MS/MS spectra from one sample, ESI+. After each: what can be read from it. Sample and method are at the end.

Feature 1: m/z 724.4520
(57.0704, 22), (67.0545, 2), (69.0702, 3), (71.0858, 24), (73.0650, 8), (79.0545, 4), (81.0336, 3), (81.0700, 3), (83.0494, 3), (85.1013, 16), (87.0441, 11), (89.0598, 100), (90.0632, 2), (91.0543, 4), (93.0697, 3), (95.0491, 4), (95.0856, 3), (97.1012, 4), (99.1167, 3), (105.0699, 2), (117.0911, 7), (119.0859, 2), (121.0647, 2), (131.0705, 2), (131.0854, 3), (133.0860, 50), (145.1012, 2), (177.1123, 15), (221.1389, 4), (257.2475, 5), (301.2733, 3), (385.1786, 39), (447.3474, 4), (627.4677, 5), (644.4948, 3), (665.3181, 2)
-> [M+NH4]+ of C32H66O14S; a weak lead is CCCCCCCCCCCCOCCOCCOCCOCCOCCOCCOCCOCCOCCOCCOS(=O)(=O)O or something close to it. Confidence 0.59. It comes off at 357 s.
Structure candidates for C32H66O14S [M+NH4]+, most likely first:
CCCCCCCCCCCCOCCOCCOCCOCCOCCOCCOCCOCCOCCOCCOS(=O)(=O)O, p=59%
none of these, p=41%
Annotated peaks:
57.0704 C4H9+
71.0858 C5H11+
73.0650 C4H9O+
85.1013 C6H13+
87.0441 C4H7O2+
89.0598 C4H9O2+
95.0491 C6H7O+
117.0911 C6H13O2+
177.1123 C8H17O4+
257.2475 C16H33O2+
627.4677 C32H67O11+ (H3NO3S lost)

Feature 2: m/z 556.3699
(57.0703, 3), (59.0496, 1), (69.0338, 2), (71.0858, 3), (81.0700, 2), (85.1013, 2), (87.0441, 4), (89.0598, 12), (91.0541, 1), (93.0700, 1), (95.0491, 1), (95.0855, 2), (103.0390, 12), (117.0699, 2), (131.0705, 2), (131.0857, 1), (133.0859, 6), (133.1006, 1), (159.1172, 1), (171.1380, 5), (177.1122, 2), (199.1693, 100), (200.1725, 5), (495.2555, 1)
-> [M+NH4]+ of C26H50O11; best candidate, uncertain: CCCCCCCCCC(=O)OCCOCCOCCOCCOCCOCCOCCOCC(=O)O. Likely class: Carboxylic acids and derivatives. Confidence 0.63. It comes off at 357 s.
Structure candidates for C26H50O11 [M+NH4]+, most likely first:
CCCCCCCCCC(=O)OCCOCCOCCOCCOCCOCCOCCOCC(=O)O, p=63%
none of these, p=37%
Annotated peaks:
89.0598 C4H9O2+
103.0390 C4H7O3+
171.1380 C10H19O2+
199.1693 C12H23O2+

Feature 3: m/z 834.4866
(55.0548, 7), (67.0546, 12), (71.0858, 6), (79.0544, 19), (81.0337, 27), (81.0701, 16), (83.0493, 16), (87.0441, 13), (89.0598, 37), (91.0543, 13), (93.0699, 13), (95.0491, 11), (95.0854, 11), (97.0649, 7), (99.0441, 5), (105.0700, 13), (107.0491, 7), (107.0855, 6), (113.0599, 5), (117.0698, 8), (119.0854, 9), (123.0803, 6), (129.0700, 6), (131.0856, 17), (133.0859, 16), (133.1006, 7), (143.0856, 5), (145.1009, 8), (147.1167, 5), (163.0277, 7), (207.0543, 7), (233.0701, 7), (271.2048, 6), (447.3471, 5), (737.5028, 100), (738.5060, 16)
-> Low-mass fragments fit 145.1009 C11H13+, 143.0856 C11H11+, 131.0856 C10H11+, 129.0700 C10H9+, 123.0803 C8H11O+, 119.0854 C9H11+, 117.0698 C9H9+, 107.0855 C8H11+, 107.0491 C7H7O+, 105.0700 C8H9+, 97.0649 C6H9O+, 95.0854 C7H11+, 95.0491 C6H7O+, 93.0699 C7H9+, 91.0543 C7H7+, 89.0598 C4H9O2+, 87.0441 C4H7O2+, 83.0493 C5H7O+, 81.0701 C6H9+, 81.0337 C5H5O+, 79.0544 C6H7+, 71.0858 C5H11+, 67.0546 C5H7+, 55.0548 C4H7+. Commonly read as 89.0598 (polyethylene glycol unit), though other structures fit. It comes off at 358 s.

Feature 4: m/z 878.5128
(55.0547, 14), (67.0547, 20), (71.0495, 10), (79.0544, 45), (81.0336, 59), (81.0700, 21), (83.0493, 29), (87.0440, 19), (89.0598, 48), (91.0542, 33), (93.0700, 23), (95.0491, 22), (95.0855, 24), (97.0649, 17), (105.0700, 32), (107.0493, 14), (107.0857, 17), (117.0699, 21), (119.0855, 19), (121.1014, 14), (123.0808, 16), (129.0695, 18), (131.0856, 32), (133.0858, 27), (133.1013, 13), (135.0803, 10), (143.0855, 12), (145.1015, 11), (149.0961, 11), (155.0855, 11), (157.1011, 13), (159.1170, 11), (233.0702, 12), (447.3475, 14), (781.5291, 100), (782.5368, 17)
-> Low-mass fragments fit 159.1170 C12H15+, 157.1011 C12H13+, 155.0855 C12H11+, 149.0961 C10H13O+, 145.1015 C11H13+, 143.0855 C11H11+, 135.0803 C9H11O+, 131.0856 C10H11+, 129.0695 C10H9+, 123.0808 C8H11O+, 119.0855 C9H11+, 117.0699 C9H9+, 107.0857 C8H11+, 107.0493 C7H7O+, 105.0700 C8H9+, 97.0649 C6H9O+, 95.0855 C7H11+, 95.0491 C6H7O+, 93.0700 C7H9+, 91.0542 C7H7+, 89.0598 C4H9O2+, 87.0440 C4H7O2+, 83.0493 C5H7O+, 81.0700 C6H9+, 81.0336 C5H5O+, 79.0544 C6H7+, 71.0495 C4H7O+, 67.0547 C5H7+, 55.0547 C4H7+. Commonly read as 91.0542 (benzyl or tropylium), 89.0598 (polyethylene glycol unit), though other structures fit. It comes off at 358 s.

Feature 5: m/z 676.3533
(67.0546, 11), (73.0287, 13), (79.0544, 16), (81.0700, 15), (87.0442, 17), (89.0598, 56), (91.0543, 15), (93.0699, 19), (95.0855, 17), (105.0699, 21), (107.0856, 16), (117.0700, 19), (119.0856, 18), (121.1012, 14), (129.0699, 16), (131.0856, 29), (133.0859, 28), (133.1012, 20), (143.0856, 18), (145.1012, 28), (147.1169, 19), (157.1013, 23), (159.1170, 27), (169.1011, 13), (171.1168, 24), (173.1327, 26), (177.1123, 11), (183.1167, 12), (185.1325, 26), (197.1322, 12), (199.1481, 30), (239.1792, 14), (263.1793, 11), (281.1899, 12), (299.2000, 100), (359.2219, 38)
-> Tentative formulas, best first: C32H54NO14+ (score 0.77, explains 100%). Top candidate: [M+NH4]+ of C32H50O14. If C32H54NO14+: fragments: 359.2219 C22H31O4+, 299.2000 C20H27O2+, 281.1899 C20H25O+, 263.1793 C20H23+, 239.1792 C18H23+, 199.1481 C15H19+, 197.1322 C15H17+, 185.1325 C14H17+, 183.1167 C14H15+, 177.1123 C8H17O4+, 173.1327 C13H17+, 171.1168 C13H15+, 169.1011 C13H13+, 159.1170 C12H15+, 157.1013 C12H13+, 147.1169 C11H15+, 145.1012 C11H13+, 143.0856 C11H11+, 131.0856 C10H11+, 129.0699 C10H9+, 119.0856 C9H11+, 117.0700 C9H9+, 107.0856 C8H11+, 105.0699 C8H9+, 95.0855 C7H11+, 93.0699 C7H9+, 91.0543 C7H7+, 89.0598 C4H9O2+, 87.0442 C4H7O2+, 81.0700 C6H9+, 79.0544 C6H7+, 73.0287 C3H5O2+, 67.0546 C5H7+. It comes off at 359 s.

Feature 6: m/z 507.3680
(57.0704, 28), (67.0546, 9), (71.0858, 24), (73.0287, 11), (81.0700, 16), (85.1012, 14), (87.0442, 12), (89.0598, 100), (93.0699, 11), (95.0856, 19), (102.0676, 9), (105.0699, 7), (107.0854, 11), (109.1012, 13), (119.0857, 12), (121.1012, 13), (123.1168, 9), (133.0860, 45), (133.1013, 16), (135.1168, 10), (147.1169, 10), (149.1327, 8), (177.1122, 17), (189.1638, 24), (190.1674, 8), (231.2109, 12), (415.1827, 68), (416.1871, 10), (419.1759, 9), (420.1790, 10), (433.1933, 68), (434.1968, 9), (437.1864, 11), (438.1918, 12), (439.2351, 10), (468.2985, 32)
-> Composition C30H51O6+; not identified further. A better scan would help confirm this. Confidence 0.96. It comes off at 362 s.
Structure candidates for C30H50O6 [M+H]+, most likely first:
CCC=CC(C)C1OC(=O)C=CC=CCC(O)CC(O)C=CC(C)C(O)C(C)CCCCC(O)C1C, p=7%
Levantilide B, CCC(=O)CCCC1OC(=O)C=CC=CCC(O)CC(O)C(C)C(O)C(C)CC(C)=CC(C)CC1C, p=6%
none of these, p=87%
Annotated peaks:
57.0704 C4H9+
67.0546 C5H7+
71.0858 C5H11+
73.0287 C3H5O2+
81.0700 C6H9+
85.1012 C6H13+
87.0442 C4H7O2+
93.0699 C7H9+
95.0856 C7H11+
105.0699 C8H9+
107.0854 C8H11+
109.1012 C8H13+
119.0857 C9H11+
123.1168 C9H15+
135.1168 C10H15+
147.1169 C11H15+
149.1327 C11H17+
189.1638 C14H21+
231.2109 C17H27+

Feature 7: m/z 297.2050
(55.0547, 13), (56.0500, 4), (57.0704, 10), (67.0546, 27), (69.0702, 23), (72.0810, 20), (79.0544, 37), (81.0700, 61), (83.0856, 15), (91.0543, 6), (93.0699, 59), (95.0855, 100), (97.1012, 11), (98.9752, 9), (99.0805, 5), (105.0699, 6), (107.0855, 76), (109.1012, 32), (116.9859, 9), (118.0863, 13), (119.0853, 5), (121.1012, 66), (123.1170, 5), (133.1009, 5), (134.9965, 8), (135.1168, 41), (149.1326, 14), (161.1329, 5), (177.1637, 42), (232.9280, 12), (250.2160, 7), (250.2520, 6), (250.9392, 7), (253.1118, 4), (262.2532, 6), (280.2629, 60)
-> Low-mass fragments fit 161.1329 C12H17+, 149.1326 C11H17+, 135.1168 C10H15+, 123.1170 C9H15+, 119.0853 C9H11+, 118.0863 C5H12NO2+, 109.1012 C8H13+, 107.0855 C8H11+, 105.0699 C8H9+, 97.1012 C7H13+, 95.0855 C7H11+, 93.0699 C7H9+, 91.0543 C7H7+, 83.0856 C6H11+, 81.0700 C6H9+, 79.0544 C6H7+, 72.0810 C4H10N+, 69.0702 C5H9+, 67.0546 C5H7+, 57.0704 C4H9+, 55.0547 C4H7+. It comes off at 362 s.

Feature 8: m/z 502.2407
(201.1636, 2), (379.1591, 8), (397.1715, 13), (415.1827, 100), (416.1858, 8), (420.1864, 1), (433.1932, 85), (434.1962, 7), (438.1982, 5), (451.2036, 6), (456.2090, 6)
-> Tentative formulas, best first: C20H41NO11P+ (score 0.33, explains 81%). It comes off at 362 s.

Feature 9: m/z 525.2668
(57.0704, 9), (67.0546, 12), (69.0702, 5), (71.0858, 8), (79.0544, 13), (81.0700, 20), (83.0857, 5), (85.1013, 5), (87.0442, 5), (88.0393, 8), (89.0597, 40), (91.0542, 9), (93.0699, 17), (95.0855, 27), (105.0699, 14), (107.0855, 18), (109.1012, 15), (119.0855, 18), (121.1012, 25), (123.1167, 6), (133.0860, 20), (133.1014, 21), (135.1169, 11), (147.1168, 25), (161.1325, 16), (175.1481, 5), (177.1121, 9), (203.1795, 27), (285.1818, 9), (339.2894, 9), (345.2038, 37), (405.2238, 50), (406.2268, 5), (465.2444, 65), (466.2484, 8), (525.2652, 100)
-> Precursor loses C6H12O6 to 345.2038. Low-mass fragments fit 161.1325 C12H17+, 147.1168 C11H15+, 135.1169 C10H15+, 123.1167 C9H15+, 119.0855 C9H11+, 109.1012 C8H13+, 107.0855 C8H11+, 105.0699 C8H9+, 95.0855 C7H11+, 93.0699 C7H9+, 91.0542 C7H7+, 89.0597 C4H9O2+, 88.0393 C3H6NO2+, 87.0442 C4H7O2+, 85.1013 C6H13+, 83.0857 C6H11+, 81.0700 C6H9+, 79.0544 C6H7+, 71.0858 C5H11+, 69.0702 C5H9+, 67.0546 C5H7+, 57.0704 C4H9+. Commonly read as 89.0597 (polyethylene glycol unit), though other structures fit. It comes off at 362 s.

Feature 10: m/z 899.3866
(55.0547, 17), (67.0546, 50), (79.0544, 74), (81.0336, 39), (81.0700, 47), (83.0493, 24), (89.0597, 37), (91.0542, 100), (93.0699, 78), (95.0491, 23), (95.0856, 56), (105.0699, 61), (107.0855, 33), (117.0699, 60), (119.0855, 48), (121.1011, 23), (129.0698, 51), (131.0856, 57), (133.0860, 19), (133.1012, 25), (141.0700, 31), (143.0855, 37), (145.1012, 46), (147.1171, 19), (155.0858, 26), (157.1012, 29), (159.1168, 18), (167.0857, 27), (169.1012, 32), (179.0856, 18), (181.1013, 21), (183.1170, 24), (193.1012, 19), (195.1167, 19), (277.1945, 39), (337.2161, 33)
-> Low-mass fragments fit 169.1012 C13H13+, 159.1168 C12H15+, 157.1012 C12H13+, 155.0858 C12H11+, 147.1171 C11H15+, 145.1012 C11H13+, 143.0855 C11H11+, 141.0700 C11H9+, 131.0856 C10H11+, 129.0698 C10H9+, 119.0855 C9H11+, 117.0699 C9H9+, 107.0855 C8H11+, 105.0699 C8H9+, 95.0856 C7H11+, 95.0491 C6H7O+, 93.0699 C7H9+, 91.0542 C7H7+, 89.0597 C4H9O2+, 83.0493 C5H7O+, 81.0700 C6H9+, 81.0336 C5H5O+, 79.0544 C6H7+, 67.0546 C5H7+, 55.0547 C4H7+. Commonly read as 91.0542 (benzyl or tropylium), 89.0597 (polyethylene glycol unit), though other structures fit. It comes off at 363 s.

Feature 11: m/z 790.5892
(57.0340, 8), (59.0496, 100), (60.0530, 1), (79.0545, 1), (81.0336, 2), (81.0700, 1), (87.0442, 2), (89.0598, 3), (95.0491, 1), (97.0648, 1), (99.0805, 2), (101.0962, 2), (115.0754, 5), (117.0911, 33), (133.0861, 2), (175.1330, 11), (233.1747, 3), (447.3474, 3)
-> [M+NH4]+ of C39H80O14, probably CC(O)COC(C)COC(C)COC(C)COC(C)COC(C)COC(C)COC(C)COC(C)COC(C)COC(C)COC(C)COC(C)CO. Confidence 0.77. It comes off at 363 s.
Structure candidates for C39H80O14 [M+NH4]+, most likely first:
CC(O)COC(C)COC(C)COC(C)COC(C)COC(C)COC(C)COC(C)COC(C)COC(C)COC(C)COC(C)COC(C)CO, p=77%
none of these, p=23%
Annotated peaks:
57.0340 C3H5O+
59.0496 C3H7O+
115.0754 C6H11O2+
117.0911 C6H13O2+
175.1330 C9H19O3+

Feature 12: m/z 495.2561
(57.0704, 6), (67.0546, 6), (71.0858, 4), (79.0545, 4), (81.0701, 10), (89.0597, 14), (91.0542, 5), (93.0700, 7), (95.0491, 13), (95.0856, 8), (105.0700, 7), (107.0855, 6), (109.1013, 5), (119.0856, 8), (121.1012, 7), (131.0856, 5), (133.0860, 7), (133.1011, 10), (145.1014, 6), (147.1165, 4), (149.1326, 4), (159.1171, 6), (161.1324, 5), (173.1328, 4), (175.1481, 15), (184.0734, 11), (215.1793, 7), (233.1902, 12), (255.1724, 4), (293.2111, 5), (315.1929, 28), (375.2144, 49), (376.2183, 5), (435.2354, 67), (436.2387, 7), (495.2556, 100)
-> C24H40NaO9+; most likely C24H40O9 as [M+Na]+. No structure assigned. Confidence 0.80. It comes off at 363 s.
Annotated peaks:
57.0704 C4H9+
67.0546 C5H7+
71.0858 C5H11+
79.0545 C6H7+
81.0701 C6H9+
89.0597 C4H9O2+
91.0542 C7H7+
93.0700 C7H9+
95.0491 C6H7O+
95.0856 C7H11+
105.0700 C8H9+
107.0855 C8H11+
109.1013 C8H13+
119.0856 C9H11+
131.0856 C10H11+
145.1014 C11H13+
147.1165 C11H15+
149.1326 C11H17+
159.1171 C12H15+
161.1324 C12H17+
173.1328 C13H17+
175.1481 C13H19+
184.0734 C9H12O4+•
215.1793 C16H23+
233.1902 C16H25O+
255.1724 C16H24NaO+
293.2111 C18H29O3+
315.1929 C18H28NaO3+ (C6H12O6 lost)
375.2144 C20H32NaO5+ (C4H8O4 lost)
435.2354 C22H36NaO7+ (C2H4O2 lost)
495.2556 C24H40NaO9+ precursor

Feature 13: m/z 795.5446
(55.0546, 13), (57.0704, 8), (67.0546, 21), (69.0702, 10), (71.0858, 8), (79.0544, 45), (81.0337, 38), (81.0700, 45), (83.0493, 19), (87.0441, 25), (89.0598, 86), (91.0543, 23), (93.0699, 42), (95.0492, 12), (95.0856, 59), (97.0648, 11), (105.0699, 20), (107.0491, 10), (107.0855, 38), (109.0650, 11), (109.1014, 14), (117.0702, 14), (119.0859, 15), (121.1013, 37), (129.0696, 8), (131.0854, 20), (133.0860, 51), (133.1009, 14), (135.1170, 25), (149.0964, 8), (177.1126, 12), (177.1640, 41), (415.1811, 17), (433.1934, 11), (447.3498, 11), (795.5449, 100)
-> [M+Na]+ of C39H80O14, probably CC(O)COC(C)COC(C)COC(C)COC(C)COC(C)COC(C)COC(C)COC(C)COC(C)COC(C)COC(C)COC(C)CO. Another ion of the same compound would help confirm this. Confidence 0.72. It comes off at 363 s.
Annotated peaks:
55.0546 C4H7+
57.0704 C4H9+
67.0546 C5H7+
69.0702 C5H9+
71.0858 C5H11+
79.0544 C6H7+
81.0337 C5H5O+
81.0700 C6H9+
83.0493 C5H7O+
87.0441 C4H7O2+
89.0598 C4H9O2+
91.0543 C7H7+
93.0699 C7H9+
95.0492 C6H7O+
95.0856 C7H11+
97.0648 C6H9O+
105.0699 C8H9+
107.0491 C7H7O+
107.0855 C8H11+
109.0650 C7H9O+
109.1014 C8H13+
117.0702 C9H9+
119.0859 C9H11+
129.0696 C10H9+
131.0854 C10H11+
135.1170 C10H15+
149.0964 C10H13O+
177.1126 C8H17O4+
177.1640 C13H21+
415.1811 C16H31O12+
795.5449 C39H80NaO14+ precursor

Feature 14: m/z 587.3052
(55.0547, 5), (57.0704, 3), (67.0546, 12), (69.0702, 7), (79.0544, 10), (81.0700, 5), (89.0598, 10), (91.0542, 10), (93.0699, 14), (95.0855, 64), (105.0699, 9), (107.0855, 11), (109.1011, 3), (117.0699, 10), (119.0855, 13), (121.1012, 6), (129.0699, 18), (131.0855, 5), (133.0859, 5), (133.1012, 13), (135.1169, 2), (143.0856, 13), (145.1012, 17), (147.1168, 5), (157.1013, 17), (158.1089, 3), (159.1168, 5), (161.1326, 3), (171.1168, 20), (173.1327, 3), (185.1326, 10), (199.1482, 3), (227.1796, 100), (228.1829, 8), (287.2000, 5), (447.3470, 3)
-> Ion formula probably C29H47O12+. Confidence 0.59. It comes off at 364 s.
Annotated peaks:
55.0547 C4H7+
67.0546 C5H7+
69.0702 C5H9+
79.0544 C6H7+
81.0700 C6H9+
89.0598 C4H9O2+
91.0542 C7H7+
93.0699 C7H9+
95.0855 C7H11+
105.0699 C8H9+
107.0855 C8H11+
117.0699 C9H9+
119.0855 C9H11+
129.0699 C10H9+
131.0855 C10H11+
143.0856 C11H11+
145.1012 C11H13+
147.1168 C11H15+
157.1013 C12H13+
159.1168 C12H15+
171.1168 C13H15+
185.1326 C14H17+
227.1796 C17H23+
287.2000 C19H27O2+

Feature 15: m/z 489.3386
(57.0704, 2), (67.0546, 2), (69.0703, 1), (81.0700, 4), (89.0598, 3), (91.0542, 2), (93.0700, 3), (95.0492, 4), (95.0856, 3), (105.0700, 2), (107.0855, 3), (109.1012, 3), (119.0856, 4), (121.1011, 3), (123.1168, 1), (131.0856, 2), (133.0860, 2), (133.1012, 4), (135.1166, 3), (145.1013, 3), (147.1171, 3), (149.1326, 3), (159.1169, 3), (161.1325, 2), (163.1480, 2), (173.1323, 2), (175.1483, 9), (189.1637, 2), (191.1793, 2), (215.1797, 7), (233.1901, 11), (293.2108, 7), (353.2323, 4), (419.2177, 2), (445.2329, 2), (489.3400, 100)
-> [M+Na]+ of C24H50O8; a weak lead is CCCCCCCCCCOCCOCCOCCOCCOCCOCCOCCO or something close to it. Likely class: Organooxygen compounds. Another ion of the same compound would help confirm this. Confidence 0.55. It comes off at 364 s.
Annotated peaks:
57.0704 C4H9+
67.0546 C5H7+
69.0703 C5H9+
81.0700 C6H9+
89.0598 C4H9O2+
91.0542 C7H7+
93.0700 C7H9+
95.0492 C6H7O+
95.0856 C7H11+
105.0700 C8H9+
107.0855 C8H11+
109.1012 C8H13+
119.0856 C9H11+
123.1168 C9H15+
131.0856 C10H11+
135.1166 C10H15+
145.1013 C11H13+
147.1171 C11H15+
149.1326 C11H17+
159.1169 C12H15+
161.1325 C12H17+
163.1480 C12H19+
173.1323 C13H17+
175.1483 C13H19+
189.1637 C14H21+
191.1793 C14H23+
215.1797 C16H23+
233.1901 C16H25O+
489.3400 C24H50NaO8+ precursor

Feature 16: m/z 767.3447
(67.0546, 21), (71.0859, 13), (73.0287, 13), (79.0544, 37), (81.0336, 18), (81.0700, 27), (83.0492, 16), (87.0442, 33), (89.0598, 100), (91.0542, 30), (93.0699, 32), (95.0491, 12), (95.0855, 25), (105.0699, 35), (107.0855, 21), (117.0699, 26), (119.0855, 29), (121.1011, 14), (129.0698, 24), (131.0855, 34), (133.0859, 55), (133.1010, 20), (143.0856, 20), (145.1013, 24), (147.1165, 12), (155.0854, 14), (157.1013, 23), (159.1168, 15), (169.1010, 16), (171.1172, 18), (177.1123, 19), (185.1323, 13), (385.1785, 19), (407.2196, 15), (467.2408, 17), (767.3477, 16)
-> Ion formula probably C36H56NaO16+. Another ion of the same compound would help confirm this. Confidence 0.72. It comes off at 365 s.
Annotated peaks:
67.0546 C5H7+
71.0859 C5H11+
73.0287 C3H5O2+
79.0544 C6H7+
81.0336 C5H5O+
81.0700 C6H9+
83.0492 C5H7O+
87.0442 C4H7O2+
89.0598 C4H9O2+
91.0542 C7H7+
93.0699 C7H9+
95.0491 C6H7O+
95.0855 C7H11+
105.0699 C8H9+
107.0855 C8H11+
117.0699 C9H9+
119.0855 C9H11+
129.0698 C10H9+
131.0855 C10H11+
143.0856 C11H11+
145.1013 C11H13+
147.1165 C11H15+
155.0854 C12H11+
157.1013 C12H13+
159.1168 C12H15+
169.1010 C13H13+
171.1172 C13H15+
177.1123 C8H17O4+
185.1323 C14H17+
407.2196 C24H32NaO4+
467.2408 C26H36NaO6+
767.3477 C36H56NaO16+ precursor

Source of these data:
Sample origin: Homo sapiens
Instrument: Q Exactive
Study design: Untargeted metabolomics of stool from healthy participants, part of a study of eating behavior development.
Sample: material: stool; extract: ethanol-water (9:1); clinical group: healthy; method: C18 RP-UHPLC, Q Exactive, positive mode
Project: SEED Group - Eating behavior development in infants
